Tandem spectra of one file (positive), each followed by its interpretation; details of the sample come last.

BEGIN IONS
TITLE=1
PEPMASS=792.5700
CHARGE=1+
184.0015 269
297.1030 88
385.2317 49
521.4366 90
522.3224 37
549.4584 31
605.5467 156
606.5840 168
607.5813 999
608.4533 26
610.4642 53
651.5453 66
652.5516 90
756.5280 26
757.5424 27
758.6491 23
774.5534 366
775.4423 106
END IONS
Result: Probably PS 36:0, C42H82NO10P, as [M+H]+. A better scan would help confirm this. Estimated probability 0.87. Elutes at 26.7 min.
Annotated peaks: m/z 521.4366 C29H61O7+ | m/z 605.5467 C39H73O4+ | m/z 610.4642 C35H64NO7+ | m/z 774.5534 C42H81NO9P+ (H2O lost)

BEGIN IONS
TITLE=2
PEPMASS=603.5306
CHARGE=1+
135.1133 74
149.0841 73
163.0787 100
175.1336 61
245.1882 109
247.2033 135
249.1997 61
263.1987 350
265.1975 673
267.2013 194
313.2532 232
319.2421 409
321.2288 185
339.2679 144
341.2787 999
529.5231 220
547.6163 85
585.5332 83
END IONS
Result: The ion is C39H71O4+. A better scan would help confirm this. Elutes at 26.9 min.

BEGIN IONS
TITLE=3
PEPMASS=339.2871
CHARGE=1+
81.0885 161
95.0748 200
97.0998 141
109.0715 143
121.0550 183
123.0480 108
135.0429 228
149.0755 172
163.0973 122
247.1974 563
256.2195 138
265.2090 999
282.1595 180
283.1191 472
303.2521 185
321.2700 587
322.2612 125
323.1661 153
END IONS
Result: Tentative composition C21H39O3+. A better scan would help confirm this. Elutes at 26.8 min.

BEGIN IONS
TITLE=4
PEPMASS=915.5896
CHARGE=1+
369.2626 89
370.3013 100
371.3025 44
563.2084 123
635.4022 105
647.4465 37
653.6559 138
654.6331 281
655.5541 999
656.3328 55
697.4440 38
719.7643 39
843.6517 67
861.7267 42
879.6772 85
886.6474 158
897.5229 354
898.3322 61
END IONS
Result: Tentatively the lipid PI 40:4 (C49H87O13P, [M+H]+). Estimated probability 0.58. Elutes at 27.1 min.
Annotated peaks: m/z 369.2626 C21H37O5+ | m/z 653.6559 C46H85O+

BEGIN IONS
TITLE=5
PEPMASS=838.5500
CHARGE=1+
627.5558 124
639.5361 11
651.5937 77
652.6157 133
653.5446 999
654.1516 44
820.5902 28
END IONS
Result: Tentative composition C46H79NO10P+. What was isolated is the M+2 isotope of that ion. Estimated probability 0.60. Elutes at 26.8 min.

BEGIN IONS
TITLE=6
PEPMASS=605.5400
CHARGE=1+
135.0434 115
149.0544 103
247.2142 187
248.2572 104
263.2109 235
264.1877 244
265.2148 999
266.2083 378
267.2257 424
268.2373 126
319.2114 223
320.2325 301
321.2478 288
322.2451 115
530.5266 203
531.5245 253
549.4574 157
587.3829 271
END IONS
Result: Tentative composition C39H73O4+. A better scan would help confirm this. Elutes at 26.7 min.

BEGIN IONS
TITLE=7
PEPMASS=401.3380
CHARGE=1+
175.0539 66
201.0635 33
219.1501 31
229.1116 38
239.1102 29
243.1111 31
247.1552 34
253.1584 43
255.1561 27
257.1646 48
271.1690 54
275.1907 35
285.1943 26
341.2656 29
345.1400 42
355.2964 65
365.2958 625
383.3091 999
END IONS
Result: Tentative composition C27H45O2+. A better scan would help confirm this. Much of the strong signal is not assigned to this ion. Elutes at 26.0 min.

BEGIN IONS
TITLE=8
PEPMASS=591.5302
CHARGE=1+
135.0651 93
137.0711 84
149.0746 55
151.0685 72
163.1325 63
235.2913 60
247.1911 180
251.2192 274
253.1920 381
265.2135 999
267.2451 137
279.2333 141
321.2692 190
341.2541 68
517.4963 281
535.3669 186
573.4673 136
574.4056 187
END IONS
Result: Tentative composition C38H71O4+. Estimated probability 0.69. Elutes at 27.1 min.
Annotated peaks: m/z 135.0651 C5H11O4+ | m/z 163.1325 C8H19O3+ | m/z 247.1911 C13H27O4+ | m/z 253.1920 C19H25+ | m/z 265.2135 C17H29O2+ | m/z 279.2333 C18H31O2+ | m/z 517.4963 C35H65O2+ (C3H6O2 lost)

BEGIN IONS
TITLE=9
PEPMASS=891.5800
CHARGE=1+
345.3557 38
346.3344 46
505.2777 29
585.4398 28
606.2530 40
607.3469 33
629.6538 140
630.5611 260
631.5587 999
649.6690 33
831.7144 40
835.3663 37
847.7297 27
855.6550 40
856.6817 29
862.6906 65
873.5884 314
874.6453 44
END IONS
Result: Tentatively the lipid PI 38:2 (C47H87O13P, [M+H]+). This ion alone may not settle the call. Estimated probability 0.69. Elutes at 27.3 min.
Annotated peaks: m/z 629.6538 C44H85O+ | m/z 873.5884 C47H86O12P+ (H2O lost)

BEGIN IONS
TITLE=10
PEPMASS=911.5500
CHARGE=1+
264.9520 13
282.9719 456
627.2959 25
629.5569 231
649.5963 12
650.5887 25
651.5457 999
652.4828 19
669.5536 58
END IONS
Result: Tentatively the lipid PI 38:3 (C47H85O13P, [M+Na]+). A better scan would help confirm this. Estimated probability 0.65. Elutes at 27.3 min.

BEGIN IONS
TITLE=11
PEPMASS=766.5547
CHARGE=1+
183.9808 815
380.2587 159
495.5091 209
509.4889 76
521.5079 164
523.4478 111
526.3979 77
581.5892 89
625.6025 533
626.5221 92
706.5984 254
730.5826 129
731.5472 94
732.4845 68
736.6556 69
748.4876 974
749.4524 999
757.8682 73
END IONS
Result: Tentative composition C40H81NO10P+. Elutes at 26.3 min.

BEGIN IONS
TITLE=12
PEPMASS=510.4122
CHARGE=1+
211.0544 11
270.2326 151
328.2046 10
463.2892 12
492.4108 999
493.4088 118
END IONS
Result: Tentative composition C30H56NO5+. A better scan would help confirm this. Much of the strong signal is not assigned to this ion. Elutes at 26.1 min.

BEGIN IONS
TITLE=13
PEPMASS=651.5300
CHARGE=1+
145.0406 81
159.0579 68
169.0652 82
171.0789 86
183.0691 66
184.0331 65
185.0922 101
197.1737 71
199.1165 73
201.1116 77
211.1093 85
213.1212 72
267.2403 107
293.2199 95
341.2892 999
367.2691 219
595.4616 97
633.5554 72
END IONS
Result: Tentative composition C43H71O4+. A better scan would help confirm this. Much of the strong signal is not assigned to this ion. Elutes at 26.9 min.

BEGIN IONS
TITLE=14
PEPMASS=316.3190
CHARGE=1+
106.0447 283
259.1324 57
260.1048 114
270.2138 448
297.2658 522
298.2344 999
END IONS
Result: Tentative composition C19H42NO2+. A better scan would help confirm this. Elutes at 26.1 min.

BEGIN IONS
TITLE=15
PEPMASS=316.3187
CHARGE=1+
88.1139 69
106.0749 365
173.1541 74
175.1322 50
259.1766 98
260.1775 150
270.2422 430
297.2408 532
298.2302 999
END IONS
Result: Tentative composition C19H42NO2+. Elutes at 27.1 min.

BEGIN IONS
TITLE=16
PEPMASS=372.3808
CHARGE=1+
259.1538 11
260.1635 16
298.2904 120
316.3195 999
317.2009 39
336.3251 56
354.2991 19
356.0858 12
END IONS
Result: Tentative composition C23H50NO2+. A better scan would help confirm this. Estimated probability 0.74. Elutes at 27.5 min.
Annotated peaks: m/z 316.3195 C19H42NO2+ (C4H8 lost)

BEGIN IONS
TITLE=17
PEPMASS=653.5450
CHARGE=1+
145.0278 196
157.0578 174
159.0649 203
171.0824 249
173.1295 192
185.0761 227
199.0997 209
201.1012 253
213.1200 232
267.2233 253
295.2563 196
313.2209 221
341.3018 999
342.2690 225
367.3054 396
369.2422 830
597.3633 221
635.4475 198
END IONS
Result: The ion is C43H73O4+. A better scan would help confirm this. Elutes at 27.0 min.

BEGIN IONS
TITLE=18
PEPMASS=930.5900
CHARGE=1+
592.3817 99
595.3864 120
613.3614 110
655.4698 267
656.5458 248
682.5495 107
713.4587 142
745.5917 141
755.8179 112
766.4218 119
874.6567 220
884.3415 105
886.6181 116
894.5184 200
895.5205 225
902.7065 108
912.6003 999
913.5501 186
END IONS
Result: Tentative composition C49H87NO13P+. What was isolated is the M+2 isotope of that ion. Elutes at 26.0 min.

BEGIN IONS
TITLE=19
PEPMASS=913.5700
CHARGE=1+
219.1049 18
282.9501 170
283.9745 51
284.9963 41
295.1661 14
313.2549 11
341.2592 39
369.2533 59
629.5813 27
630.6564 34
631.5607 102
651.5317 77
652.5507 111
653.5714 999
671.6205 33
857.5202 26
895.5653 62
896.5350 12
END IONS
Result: Likely formula C47H87O13P ([M+Na]+, ion C47H87NaO13P+). A better scan would help confirm this. Estimated probability 0.75. Elutes at 27.4 min.
Annotated peaks: m/z 895.5653 C47H85NaO12P+ (H2O lost)

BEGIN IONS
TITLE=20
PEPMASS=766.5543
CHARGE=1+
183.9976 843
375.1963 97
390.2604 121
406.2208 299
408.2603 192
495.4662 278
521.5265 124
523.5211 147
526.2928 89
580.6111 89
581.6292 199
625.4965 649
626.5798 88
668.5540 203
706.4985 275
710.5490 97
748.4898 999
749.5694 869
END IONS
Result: Tentative composition C40H81NO10P+. A better scan would help confirm this. Estimated probability 0.70. Elutes at 27.5 min.
Annotated peaks: m/z 183.9976 C3H7NO6P+ | m/z 390.2604 C23H36NO4+ | m/z 521.5265 C35H69O2+ | m/z 523.5211 C38H67+ | m/z 668.5540 C36H79NO7P+ (C4H2O3 lost) | m/z 706.4985 C37H73NO9P+ (C3H8O lost)

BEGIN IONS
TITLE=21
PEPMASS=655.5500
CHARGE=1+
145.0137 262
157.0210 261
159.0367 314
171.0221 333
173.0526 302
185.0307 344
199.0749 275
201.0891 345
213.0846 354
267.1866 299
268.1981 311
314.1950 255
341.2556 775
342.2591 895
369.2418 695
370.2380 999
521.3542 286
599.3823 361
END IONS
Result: Fragments with one fitting formula: 173.0526 C6H9N2O4+. Elutes at 26.6 min.

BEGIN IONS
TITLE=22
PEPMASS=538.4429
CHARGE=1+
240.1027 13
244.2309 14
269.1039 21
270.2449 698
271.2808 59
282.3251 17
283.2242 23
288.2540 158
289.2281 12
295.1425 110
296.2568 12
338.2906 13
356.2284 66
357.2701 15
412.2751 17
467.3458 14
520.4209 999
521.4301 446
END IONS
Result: Tentative composition C32H60NO5+. A better scan would help confirm this. Elutes at 26.7 min.

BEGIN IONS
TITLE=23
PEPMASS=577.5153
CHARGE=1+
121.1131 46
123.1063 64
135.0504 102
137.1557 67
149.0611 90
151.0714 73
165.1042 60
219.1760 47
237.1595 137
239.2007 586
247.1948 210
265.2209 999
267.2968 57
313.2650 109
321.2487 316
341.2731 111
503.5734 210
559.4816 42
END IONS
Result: Tentative composition C37H69O4+. A better scan would help confirm this. Elutes at 26.9 min.

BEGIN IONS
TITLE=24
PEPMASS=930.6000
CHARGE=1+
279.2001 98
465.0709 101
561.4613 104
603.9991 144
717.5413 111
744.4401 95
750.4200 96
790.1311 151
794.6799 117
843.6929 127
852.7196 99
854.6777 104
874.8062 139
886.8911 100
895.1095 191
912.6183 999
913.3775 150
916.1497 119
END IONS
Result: Tentative composition C49H89NO13P+. A better scan would help confirm this. Much of the strong signal is not assigned to this ion. Elutes at 27.0 min.

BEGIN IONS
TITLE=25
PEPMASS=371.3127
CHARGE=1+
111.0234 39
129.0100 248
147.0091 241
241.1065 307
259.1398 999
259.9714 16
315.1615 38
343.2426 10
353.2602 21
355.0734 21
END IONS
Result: The ion is C22H43O4+. A better scan would help confirm this. Much of the strong signal is not assigned to this ion. Elutes at 26.4 min.

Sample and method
Organism: Homo sapiens
MS platform: LTQ Orbitrap Velos
Preparation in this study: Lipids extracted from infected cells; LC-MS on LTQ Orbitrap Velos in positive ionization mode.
Time: 36 h post-infection
Strain: 2B4
Dose: MOI 5
Method: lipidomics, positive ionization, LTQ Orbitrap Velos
Treatment: icSARS-CoV delta ORF6 mutant infection
Material: cells
Data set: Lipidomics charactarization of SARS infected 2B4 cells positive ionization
Tags: proteomics
